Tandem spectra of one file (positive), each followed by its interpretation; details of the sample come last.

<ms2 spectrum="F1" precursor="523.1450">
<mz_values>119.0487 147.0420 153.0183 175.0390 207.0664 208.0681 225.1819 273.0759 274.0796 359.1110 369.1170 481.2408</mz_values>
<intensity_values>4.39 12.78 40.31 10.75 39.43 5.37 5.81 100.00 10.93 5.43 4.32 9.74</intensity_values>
<label>"C8H7O+" "" "C7H5O4+" "C10H7O3+" "" "" "" "C15H13O5+" "" "C19H19O7+" "C17H21O9+" ""</label>
</ms2>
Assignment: Likely formula C24H26O13 ([M+H]+, ion C24H27O13+). tR 3.0 min.

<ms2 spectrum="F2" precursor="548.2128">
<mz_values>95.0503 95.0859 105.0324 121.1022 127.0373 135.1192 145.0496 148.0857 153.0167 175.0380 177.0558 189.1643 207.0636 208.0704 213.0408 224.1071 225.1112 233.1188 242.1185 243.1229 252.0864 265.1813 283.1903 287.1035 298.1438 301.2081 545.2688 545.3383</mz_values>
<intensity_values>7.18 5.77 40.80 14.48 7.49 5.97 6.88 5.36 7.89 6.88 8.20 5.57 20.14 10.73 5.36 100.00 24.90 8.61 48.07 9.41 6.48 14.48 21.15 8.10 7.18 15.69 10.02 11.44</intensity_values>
<label>"" "C7H11+" "" "" "" "" "C6H9O4+" "" "" "C10H7O3+" "" "C14H21+" "" "" "" "C15H14NO+" "" "" "C15H16NO2+" "" "C12H14NO5+" "C19H23N+•" "C16H27O4+" "" "C18H20NO3+" "" "" ""</label>
</ms2>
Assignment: Likely formula C27H33NO11 ([M+H]+, ion C27H34NO11+). This ion alone may not settle the call. tR 3.0 min.

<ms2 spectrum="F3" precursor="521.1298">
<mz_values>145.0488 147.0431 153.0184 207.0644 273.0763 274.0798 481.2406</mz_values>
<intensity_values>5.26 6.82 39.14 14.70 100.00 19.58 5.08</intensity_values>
<label>"C6H9O4+" "C9H7O2+" "C7H5O4+" "C11H11O4+" "C15H13O5+" "" ""</label>
</ms2>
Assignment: [M+H]+ of C24H24O13; a weak lead is O=C(O)CC(=O)OCC1OC(Oc2cc(O)c3c(c2)OC(c2ccc(O)cc2)CC3=O)C(O)C(O)C1O or something close to it. tR 3.1 min.
Structure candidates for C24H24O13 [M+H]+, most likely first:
- O=C(O)CC(=O)OCC1OC(Oc2cc(O)c3c(c2)OC(c2ccc(O)cc2)CC3=O)C(O)C(O)C1O, p=58%
- O=C(O)CC(=O)OCC1OC(OC2=C(c3ccc(O)cc3)OC3C=C(O)C=C(O)C3=C2)C(O)C(O)C1O, p=6%
- not listed, p=36%

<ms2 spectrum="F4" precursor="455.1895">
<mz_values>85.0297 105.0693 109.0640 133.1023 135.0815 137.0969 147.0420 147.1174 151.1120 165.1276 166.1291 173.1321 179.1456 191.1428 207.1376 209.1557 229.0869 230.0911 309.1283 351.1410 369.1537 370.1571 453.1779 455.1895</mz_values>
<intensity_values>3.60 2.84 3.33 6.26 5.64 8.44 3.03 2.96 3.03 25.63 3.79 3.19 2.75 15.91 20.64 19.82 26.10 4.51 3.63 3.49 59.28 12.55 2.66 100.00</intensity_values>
<label>"" "C8H9+" "C7H9O+" "" "" "C9H13O+" "C7H8NaO2+" "C11H15+" "C10H15O+" "C11H17O+" "" "C13H17+" "" "C13H19O+" "C13H19O2+" "" "C14H13O3+" "" "" "C16H24NaO7+" "" "" "" "C20H32NaO10+ precursor"</label>
</ms2>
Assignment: Likely formula C20H32O10 ([M+Na]+, ion C20H32NaO10+). tR 3.1 min.

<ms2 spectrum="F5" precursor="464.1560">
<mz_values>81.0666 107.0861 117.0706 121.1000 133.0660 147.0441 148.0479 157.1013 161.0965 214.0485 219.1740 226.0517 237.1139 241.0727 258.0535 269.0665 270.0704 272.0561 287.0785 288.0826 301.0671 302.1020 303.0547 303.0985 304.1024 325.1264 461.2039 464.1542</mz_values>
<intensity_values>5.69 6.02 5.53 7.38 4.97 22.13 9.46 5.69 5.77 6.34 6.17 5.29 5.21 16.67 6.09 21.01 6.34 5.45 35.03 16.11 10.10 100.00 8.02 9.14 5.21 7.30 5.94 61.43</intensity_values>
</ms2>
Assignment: Losses from the precursor: C6H10O5 to 302.1020. By mass alone: 157.1013 C12H13+, 117.0706 C9H9+, 107.0861 C8H11+. tR 3.1 min.

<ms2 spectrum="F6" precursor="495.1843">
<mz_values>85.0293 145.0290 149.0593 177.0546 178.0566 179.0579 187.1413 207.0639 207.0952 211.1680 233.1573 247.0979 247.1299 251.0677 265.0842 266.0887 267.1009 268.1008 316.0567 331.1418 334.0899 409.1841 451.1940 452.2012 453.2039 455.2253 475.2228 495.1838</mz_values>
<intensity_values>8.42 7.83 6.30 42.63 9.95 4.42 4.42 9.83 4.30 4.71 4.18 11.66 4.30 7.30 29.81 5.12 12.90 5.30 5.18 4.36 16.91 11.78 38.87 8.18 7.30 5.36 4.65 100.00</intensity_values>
<label>"C4H5O2+" "C9H5O2+" "C9H9O2+" "C10H9O3+" "" "" "" "C11H11O4+" "" "" "" "" "C13H20NaO3+" "" "" "" "C17H15O3+" "" "" "" "C13H18O10+•" "C19H30NaO8+ (C3H2O3 lost)" "C21H32NaO9+ (CO2 lost)" "" "" "" "" "C22H32NaO11+ precursor"</label>
</ms2>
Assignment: Ion formula probably C22H32NaO11+. tR 3.1 min.

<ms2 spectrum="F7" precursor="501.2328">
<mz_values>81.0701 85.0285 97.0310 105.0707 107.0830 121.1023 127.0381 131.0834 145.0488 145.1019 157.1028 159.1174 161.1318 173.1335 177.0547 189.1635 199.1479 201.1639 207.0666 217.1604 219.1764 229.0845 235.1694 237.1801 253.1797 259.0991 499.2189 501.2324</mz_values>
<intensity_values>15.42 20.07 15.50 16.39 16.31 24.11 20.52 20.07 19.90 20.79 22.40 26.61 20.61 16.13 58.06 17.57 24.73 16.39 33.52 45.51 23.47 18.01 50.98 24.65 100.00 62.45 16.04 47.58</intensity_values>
<label>"C6H9+" "C4H5O2+" "" "C8H9+" "" "" "C6H7O3+" "" "C6H9O4+" "C11H13+" "" "C12H15+" "C12H17+" "" "C10H9O3+" "C14H21+" "C15H19+" "C15H21+" "" "" "" "C14H13O3+" "C15H23O2+" "" "C15H25O3+" "" "" "C24H37O11+ precursor"</label>
</ms2>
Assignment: Ion formula probably C24H37O11+. tR 3.1 min.

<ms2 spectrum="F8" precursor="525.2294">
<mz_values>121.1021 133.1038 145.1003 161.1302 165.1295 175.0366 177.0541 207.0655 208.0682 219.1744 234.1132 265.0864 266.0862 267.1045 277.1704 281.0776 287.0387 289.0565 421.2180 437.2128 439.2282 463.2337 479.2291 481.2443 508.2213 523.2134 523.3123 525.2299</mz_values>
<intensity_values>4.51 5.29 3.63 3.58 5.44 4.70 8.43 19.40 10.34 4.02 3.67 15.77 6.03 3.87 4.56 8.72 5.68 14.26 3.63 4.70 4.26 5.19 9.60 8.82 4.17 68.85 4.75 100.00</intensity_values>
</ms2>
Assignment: Ion formula probably C24H38NaO11+. This scan alone may not settle the call. tR 3.1 min.

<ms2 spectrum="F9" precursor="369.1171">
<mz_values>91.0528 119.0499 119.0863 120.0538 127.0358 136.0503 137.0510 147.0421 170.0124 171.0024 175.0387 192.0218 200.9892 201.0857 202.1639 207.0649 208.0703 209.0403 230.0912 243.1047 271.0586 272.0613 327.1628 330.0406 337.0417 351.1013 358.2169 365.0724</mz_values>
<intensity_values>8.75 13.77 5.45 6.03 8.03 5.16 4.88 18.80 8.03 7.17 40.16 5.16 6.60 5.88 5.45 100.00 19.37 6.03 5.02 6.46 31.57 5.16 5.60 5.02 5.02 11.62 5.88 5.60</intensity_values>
<label>"" "C8H7O+" "C9H11+" "" "" "" "" "" "" "" "C10H7O3+" "" "" "" "" "C11H11O4+" "" "" "" "" "C15H11O5+ (C2H10O4 lost)" "" "" "" "" "" "" ""</label>
</ms2>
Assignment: Likely formula C17H20O9 ([M+H]+, ion C17H21O9+). Class: Cinnamic acids and derivatives. tR 3.1 min.

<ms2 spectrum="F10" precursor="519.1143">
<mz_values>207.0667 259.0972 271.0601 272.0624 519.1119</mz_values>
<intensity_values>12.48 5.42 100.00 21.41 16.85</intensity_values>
<label>"" "C15H15O4+" "C15H11O5+" "" "C24H23O13+ precursor"</label>
</ms2>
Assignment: [M+H]+ of C24H22O13; a weak lead is Malonylgenistin, O=C(O)CC(=O)OCC1OC(Oc2cc(O)c3c(=O)c(-c4ccc(O)cc4)coc3c2)C(O)C(O)C1O or something close to it. tR 3.2 min.

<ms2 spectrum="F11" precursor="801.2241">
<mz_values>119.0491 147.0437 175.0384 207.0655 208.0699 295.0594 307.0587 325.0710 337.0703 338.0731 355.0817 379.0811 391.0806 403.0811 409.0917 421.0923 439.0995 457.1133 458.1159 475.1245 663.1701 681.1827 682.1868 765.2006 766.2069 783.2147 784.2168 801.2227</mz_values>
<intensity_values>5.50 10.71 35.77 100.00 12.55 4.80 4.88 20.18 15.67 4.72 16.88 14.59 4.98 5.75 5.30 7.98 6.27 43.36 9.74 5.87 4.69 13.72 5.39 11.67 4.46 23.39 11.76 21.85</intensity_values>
<label>"C8H7O+" "C9H7O2+" "C10H7O3+" "C11H11O4+" "" "C17H11O5+" "C18H11O5+" "C18H13O6+" "C19H13O6+" "" "C19H15O7+" "C21H15O7+" "C22H15O7+" "C23H15O7+" "C22H17O8+" "C23H17O8+" "" "C23H21O10+" "" "C23H23O11+" "C34H31O14+" "C34H33O15+" "" "C38H37O17+ (2 H2O lost)" "" "C38H39O18+ (H2O lost)" "C38H40O18+•" "C38H41O19+ precursor"</label>
</ms2>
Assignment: [M+H]+ of C38H40O19; a weak lead is COc1cc(C=CC(=O)OC2C(c3c(O)c(C4OC(CO)C(O)C(O)C4O)c4oc(-c5ccc(O)cc5)cc(=O)c4c3O)OC(CO)C(O)C2O)cc(OC)c1O or something close to it. Class: Flavonoids. tR 3.2 min.
Structure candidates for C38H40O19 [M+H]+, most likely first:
- COc1cc(C=CC(=O)OC2C(c3c(O)c(C4OC(CO)C(O)C(O)C4O)c(O)c4c(=O)cc(-c5ccc(O)cc5)oc34)OC(CO)C(O)C2O)cc(OC)c1O, p=14%
- COc1cc(C=CC(=O)OC2C(c3c(O)c(C4OC(CO)C(O)C(O)C4O)c4oc(-c5ccc(O)cc5)cc(=O)c4c3O)OC(CO)C(O)C2O)cc(OC)c1O, p=9%
- not listed, p=77%

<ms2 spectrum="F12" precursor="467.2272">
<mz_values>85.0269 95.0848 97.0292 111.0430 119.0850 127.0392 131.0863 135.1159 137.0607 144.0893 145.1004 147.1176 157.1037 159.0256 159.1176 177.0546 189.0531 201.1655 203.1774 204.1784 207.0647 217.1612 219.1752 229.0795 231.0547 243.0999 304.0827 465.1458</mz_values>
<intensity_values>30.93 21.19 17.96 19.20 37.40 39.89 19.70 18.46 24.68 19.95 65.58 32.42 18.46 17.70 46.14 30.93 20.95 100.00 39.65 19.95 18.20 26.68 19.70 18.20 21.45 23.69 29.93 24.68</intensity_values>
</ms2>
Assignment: Ion formula probably C24H35O9+. tR 3.2 min.

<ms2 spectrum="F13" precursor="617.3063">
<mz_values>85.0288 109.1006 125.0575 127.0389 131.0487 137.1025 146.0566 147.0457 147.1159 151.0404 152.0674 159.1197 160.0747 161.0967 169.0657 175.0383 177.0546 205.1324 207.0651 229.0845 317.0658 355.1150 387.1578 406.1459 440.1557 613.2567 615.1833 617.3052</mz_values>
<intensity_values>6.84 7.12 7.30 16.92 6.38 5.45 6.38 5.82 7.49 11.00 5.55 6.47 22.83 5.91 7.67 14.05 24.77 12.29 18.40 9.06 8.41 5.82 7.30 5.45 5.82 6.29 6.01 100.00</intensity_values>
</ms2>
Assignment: By mass alone: 147.1159 C11H15+, 109.1006 C8H13+, 85.0288 C4H5O2+. tR 3.2 min.

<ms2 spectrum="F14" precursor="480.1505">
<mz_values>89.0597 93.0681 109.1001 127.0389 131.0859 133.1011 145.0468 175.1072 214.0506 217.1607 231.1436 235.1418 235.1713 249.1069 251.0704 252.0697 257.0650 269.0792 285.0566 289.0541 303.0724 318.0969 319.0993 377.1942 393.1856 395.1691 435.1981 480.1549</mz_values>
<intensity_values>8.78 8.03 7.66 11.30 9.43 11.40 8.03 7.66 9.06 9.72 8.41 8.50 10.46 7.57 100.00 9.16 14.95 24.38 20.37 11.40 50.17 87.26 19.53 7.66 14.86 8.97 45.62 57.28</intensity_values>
<label>"C4H9O2+" "" "" "C6H7O3+" "C10H11+" "C10H13+" "" "" "C12H8NO3+" "" "" "" "" "" "C16H11O3+" "" "C11H13O7+" "C16H13O4+" "" "C11H13O9+" "C12H15O9+" "C16H16NO6+" "" "" "" "" "" "C22H26NO11+ precursor"</label>
</ms2>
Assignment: Ion formula probably C22H26NO11+. tR 3.3 min.

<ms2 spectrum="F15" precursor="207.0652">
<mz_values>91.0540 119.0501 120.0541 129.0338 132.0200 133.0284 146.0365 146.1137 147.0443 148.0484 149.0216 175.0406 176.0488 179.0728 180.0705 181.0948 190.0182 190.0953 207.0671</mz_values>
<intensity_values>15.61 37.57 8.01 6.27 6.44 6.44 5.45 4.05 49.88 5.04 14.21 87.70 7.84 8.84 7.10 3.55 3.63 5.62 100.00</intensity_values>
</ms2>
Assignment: Losses from the precursor: C2H4O2 to 147.0443. By mass alone: 91.0540 C7H7+. tR 3.3 min.

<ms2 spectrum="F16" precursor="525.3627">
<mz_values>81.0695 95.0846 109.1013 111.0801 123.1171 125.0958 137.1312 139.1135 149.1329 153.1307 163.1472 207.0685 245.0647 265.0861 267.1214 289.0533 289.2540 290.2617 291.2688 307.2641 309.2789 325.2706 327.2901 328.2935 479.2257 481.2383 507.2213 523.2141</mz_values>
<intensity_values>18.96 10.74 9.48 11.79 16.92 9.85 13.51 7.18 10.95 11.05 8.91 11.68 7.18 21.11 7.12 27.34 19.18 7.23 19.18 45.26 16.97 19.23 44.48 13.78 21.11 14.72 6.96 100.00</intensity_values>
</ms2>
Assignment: Ion formula probably C26H53O10+. This scan alone may not settle the call. Much of the strong signal is not assigned to this ion. tR 3.3 min.

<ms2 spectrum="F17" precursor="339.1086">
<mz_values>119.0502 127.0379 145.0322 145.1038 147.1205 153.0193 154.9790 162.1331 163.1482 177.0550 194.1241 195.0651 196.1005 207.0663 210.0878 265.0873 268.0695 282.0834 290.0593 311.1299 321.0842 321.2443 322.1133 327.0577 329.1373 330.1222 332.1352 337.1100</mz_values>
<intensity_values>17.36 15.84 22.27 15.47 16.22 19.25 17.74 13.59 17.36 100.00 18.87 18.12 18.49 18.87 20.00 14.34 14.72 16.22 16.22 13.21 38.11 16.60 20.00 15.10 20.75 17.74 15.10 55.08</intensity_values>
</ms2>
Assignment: Losses from the precursor: C5H8O4 to 207.0663, C6H10O5 to 177.0550. By mass alone: 163.1482 C12H19+. tR 3.4 min.

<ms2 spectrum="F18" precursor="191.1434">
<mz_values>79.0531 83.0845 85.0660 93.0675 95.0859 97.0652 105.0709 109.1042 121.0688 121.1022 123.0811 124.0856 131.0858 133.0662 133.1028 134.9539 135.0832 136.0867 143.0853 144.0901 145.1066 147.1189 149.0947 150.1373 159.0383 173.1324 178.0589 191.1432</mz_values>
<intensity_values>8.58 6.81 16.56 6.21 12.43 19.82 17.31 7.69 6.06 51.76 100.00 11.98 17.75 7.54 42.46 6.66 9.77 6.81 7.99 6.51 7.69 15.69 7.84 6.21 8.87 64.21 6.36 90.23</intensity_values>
<label>"" "" "" "" "C7H11+ (C6H8O lost)" "C6H9O+ (C7H10 lost)" "" "" "" "" "C8H11O+ (C5H8 lost)" "" "C10H11+ (C3H8O lost)" "" "" "" "" "" "C11H11+ (C2H8O lost)" "" "" "" "" "" "" "C13H17+ (H2O lost)" "" "C13H19O+ precursor"</label>
</ms2>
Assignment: Ion formula C13H19O+; adduct and structure open. This scan alone may not settle the call. tR 3.4 min.
Structure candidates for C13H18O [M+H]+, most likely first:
- 4-(2,6,6-trimethylcyclohex-2-en-1-ylidene)but-3-en-2-one, CC(=O)C=C=C1C(C)=CCCC1(C)C, p=11%
- 4-(6,6-dimethyl-2-bicyclo[3.1.1]hept-2-enyl)but-3-en-2-one, CC(=O)C=CC1=CCC2CC1C2(C)C, p=4%
- not listed, p=85%

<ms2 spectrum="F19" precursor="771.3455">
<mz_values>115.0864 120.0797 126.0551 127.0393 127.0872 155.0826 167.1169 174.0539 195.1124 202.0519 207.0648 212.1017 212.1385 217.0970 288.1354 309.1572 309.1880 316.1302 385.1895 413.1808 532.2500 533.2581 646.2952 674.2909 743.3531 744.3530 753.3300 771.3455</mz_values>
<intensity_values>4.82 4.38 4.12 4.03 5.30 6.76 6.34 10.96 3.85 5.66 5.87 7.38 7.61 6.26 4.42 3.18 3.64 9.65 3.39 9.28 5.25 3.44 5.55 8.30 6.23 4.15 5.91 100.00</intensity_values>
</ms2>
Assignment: Losses from the precursor: CO to 743.3531. By mass alone: 127.0872 C6H11N2O+, 127.0393 C6H7O3+, 126.0551 C6H8NO2+, 115.0864 C5H11N2O+. tR 3.4 min.

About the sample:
Organism or sample type: Citrus sinensis
Acquired on: maXis 4G
Study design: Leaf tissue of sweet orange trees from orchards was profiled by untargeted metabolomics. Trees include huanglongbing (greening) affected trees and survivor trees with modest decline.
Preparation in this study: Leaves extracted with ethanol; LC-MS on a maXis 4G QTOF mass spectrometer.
Sample metadata: extract: ethanol; material: leaf; method: maXis 4G LC-MS
Dataset: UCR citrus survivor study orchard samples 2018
